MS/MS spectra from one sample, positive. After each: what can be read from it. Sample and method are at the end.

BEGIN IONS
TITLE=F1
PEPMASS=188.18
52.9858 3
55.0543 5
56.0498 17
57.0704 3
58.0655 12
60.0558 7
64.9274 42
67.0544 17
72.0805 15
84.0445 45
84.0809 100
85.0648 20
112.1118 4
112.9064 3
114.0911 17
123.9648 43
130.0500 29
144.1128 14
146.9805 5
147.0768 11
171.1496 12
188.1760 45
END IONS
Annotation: No annotation. It comes off at 741 s.

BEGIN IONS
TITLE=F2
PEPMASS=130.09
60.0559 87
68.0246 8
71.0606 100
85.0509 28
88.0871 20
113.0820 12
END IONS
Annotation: Not annotated. It comes off at 741 s.

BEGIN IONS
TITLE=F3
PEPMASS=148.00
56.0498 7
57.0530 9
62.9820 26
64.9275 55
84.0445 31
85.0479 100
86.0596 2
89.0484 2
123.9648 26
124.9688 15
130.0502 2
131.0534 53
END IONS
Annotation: Likely inorganic or metal-containing ion. This scan alone may not settle the call. It comes off at 742 s.

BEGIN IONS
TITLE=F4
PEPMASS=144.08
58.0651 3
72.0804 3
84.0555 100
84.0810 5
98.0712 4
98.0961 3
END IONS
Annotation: No annotation. It comes off at 743 s.

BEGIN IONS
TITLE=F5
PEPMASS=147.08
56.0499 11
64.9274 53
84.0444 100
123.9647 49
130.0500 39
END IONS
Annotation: Unassigned. It comes off at 744 s.

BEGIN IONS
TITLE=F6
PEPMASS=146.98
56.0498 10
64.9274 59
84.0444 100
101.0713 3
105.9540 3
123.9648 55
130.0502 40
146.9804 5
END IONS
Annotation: No confident match or formula. It comes off at 744 s.

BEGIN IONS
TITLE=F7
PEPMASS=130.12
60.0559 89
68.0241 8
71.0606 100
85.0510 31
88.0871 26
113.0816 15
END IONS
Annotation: Fragments with one fitting formula: 88.0871 C3H10N3+, 71.0606 C3H7N2+. It comes off at 744 s.

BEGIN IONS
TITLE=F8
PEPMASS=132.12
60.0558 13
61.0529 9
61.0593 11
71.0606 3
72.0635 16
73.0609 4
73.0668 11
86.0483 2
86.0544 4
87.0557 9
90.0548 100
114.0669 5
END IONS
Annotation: Not annotated. It comes off at 746 s.

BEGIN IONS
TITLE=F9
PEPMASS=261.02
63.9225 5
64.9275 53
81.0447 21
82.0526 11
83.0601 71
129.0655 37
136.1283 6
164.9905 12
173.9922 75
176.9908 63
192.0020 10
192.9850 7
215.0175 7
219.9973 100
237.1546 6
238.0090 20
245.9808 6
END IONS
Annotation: Not annotated. It comes off at 746 s.

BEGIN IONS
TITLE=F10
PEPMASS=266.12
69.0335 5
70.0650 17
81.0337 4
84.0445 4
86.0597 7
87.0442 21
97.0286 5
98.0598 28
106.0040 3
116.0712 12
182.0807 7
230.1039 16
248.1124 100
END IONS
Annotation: Fragments with one fitting formula: 98.0598 C5H8NO+, 97.0286 C5H5O2+, 87.0442 C4H7O2+, 86.0597 C4H8NO+, 70.0650 C4H8N+, 69.0335 C4H5O+. Often a marker: 70.0650 (proline immonium); isomers are possible. It comes off at 746 s.

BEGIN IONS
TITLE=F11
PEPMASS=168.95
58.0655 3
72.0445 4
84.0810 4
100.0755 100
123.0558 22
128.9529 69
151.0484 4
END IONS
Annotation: Not annotated. It comes off at 747 s.

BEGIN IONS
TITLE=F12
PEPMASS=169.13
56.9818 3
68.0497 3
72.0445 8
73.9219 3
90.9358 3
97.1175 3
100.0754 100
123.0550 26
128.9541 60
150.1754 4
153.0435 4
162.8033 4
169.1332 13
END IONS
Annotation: Unassigned. It comes off at 748 s.

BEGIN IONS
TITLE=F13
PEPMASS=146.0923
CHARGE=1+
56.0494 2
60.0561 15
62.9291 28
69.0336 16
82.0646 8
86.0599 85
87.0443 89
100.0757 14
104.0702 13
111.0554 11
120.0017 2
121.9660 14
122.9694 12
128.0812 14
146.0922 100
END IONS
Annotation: Fragments with one fitting formula: 104.0702 C4H10NO2+, 100.0757 C5H10NO+, 87.0443 C4H7O2+, 86.0599 C4H8NO+, 69.0336 C4H5O+. It comes off at 748 s.

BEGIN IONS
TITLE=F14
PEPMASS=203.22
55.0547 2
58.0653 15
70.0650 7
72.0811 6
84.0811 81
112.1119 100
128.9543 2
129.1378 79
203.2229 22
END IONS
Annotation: Unassigned. It comes off at 749 s.

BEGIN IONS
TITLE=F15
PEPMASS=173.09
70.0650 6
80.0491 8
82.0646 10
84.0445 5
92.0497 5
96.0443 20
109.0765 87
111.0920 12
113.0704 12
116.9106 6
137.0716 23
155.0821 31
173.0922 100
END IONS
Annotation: Fragments with one fitting formula: 80.0491 C5H6N+, 70.0650 C4H8N+. It comes off at 749 s.

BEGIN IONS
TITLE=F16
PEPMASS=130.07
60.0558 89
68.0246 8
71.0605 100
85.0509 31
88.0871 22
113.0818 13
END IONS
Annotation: No confident match or formula. It comes off at 749 s.

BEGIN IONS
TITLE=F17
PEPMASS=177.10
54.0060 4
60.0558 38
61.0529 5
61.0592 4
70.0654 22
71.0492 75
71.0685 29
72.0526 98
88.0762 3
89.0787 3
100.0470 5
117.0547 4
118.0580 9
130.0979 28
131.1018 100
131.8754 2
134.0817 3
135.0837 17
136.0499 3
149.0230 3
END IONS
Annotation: Fragments with one fitting formula: 130.0979 C5H12N3O+, 71.0492 C4H7O+, 70.0654 C4H8N+. Often a marker: 70.0654 (proline immonium); isomers are possible. It comes off at 752 s.

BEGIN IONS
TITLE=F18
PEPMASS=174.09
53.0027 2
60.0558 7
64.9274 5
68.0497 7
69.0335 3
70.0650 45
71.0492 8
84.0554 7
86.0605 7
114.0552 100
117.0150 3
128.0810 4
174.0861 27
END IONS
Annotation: Fragments with one fitting formula: 86.0605 C4H8NO+, 71.0492 C4H7O+, 70.0650 C4H8N+, 68.0497 C4H6N+. Often a marker: 70.0650 (proline immonium); isomers are possible. It comes off at 752 s.

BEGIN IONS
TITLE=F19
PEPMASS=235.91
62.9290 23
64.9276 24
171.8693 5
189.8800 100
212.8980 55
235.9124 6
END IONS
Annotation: Likely inorganic or metal-containing ion. It comes off at 753 s.

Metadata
Organism: Homo sapiens
Mass spectrometer: Q Exactive
Method: pHILIC, Q Exactive, positive mode MS/MS
Material: urine
Smoking: NonSmoker
Clinical group: resistant hypertension patients
Extract: chloroform/methanol/water (1:3:1)
Title: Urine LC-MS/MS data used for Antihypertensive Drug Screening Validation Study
